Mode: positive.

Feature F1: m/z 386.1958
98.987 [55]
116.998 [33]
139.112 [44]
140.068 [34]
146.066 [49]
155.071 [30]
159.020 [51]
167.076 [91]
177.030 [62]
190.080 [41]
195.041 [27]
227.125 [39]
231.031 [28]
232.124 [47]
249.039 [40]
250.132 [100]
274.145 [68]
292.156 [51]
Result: By mass alone: 155.071 C8H11O3+, 139.112 C9H15O+. No formula scored well. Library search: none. Retention 5.2 min.

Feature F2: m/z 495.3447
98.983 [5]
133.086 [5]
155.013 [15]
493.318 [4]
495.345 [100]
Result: Best ion formula, uncertain: C25H52O7P+. Retention 8.5 min.

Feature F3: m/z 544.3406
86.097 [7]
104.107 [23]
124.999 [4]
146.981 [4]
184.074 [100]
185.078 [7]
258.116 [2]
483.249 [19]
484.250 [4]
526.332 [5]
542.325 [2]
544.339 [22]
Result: Likely the lipid LPC 20:4 (C28H50NO7P, [M+H]+). Retention 6.9 min.
Peaks: m/z 86.097 C5H12N+; m/z 104.107 C5H14NO+; m/z 184.074 C5H15NO4P+; m/z 526.332 C28H49NO6P+ loss of H2O; m/z 544.339 C28H51NO7P+ precursor

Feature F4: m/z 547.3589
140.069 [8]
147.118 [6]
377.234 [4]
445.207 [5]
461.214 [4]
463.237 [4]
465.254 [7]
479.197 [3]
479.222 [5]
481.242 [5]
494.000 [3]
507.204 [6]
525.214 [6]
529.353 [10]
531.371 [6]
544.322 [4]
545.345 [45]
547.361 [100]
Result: Best ion formula, uncertain: C30H52NaO7+. This scan alone may not settle the call. Retention 5.8 min.

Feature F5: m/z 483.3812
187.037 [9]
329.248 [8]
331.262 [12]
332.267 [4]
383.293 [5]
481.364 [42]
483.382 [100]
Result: Ion C30H52NaO3+, likely [M+Na]+ of C30H52O3; structure open. Retention 8.6 min.

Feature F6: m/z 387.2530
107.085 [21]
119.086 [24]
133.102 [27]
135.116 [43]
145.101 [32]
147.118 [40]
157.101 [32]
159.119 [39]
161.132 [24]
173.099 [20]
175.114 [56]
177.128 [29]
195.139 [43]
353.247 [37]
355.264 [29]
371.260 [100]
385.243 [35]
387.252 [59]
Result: Composition C24H35O4+; not identified further. Likely class: Steroids and steroid derivatives. Retention 5.8 min.
Peaks: m/z 107.085 C8H11+; m/z 119.086 C9H11+; m/z 133.102 C10H13+; m/z 135.116 C10H15+; m/z 145.101 C11H13+; m/z 147.118 C11H15+; m/z 157.101 C12H13+; m/z 161.132 C12H17+; m/z 177.128 C12H17O+; m/z 195.139 C12H19O2+; m/z 387.252 C24H35O4+ precursor

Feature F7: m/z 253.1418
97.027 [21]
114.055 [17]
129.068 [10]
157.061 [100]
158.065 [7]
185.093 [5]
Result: No formula scored well. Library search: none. Retention 5.4 min.

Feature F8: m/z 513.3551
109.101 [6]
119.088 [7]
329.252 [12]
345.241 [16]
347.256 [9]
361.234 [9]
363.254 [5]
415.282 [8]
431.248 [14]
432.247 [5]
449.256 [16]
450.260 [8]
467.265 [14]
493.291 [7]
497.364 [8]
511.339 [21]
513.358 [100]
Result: Best ion formula, uncertain: C30H50NaO5+. This ion alone may not settle the call. Retention 6.7 min.

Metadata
Organism or sample type: Rattus norvegicus
Acquired on: impact
Preparation in this study: Cecal contents weighed and extracted with added solvent in deep-well plate; C18 reversed-phase UHPLC, Bruker maXis Impact, positive mode LC-MS/MS.
Run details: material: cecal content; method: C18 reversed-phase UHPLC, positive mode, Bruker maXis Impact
Tags: GNPS, Metabolomics
MassIVE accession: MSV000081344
